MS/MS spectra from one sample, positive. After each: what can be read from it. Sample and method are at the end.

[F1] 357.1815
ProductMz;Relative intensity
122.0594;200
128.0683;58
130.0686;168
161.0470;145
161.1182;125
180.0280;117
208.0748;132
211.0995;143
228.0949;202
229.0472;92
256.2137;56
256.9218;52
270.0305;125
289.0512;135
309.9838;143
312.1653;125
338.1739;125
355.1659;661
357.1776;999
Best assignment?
Ranked ion formulas (unconfirmed): C20H25N2O4+ (52% of fragment height). Observed at 1.1 min.

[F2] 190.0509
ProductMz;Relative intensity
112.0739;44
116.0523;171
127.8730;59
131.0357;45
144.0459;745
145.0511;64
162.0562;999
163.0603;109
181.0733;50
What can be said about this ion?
Neutral losses: CO to 162.0562, CH2O2 to 144.0459. Observed at 1.2 min.

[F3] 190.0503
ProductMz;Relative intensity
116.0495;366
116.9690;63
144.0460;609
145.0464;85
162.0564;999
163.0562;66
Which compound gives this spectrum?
Neutral losses: CO to 162.0564, CH2O2 to 144.0460, C2H2O3 to 116.0495. Low-mass fragments fit 116.0495 C8H6N+. Observed at 1.2 min.

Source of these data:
Organism or sample type: Trachymyrmex septentrionalis fungus garden (with Leucoagaricus fungus)
Mass spectrometer: maXis
Latitude and longitude as deposited: 34.68 N, 78.60 W
Extract: dichloromethane-methanol 2:1
Method: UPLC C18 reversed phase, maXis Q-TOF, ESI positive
Material: fungus garden
Setting: North Carolina (colony collection site)
Health: healthy
Project: Fungus-growing T. septentrionalis Gardens Extracts LC-MS/MS
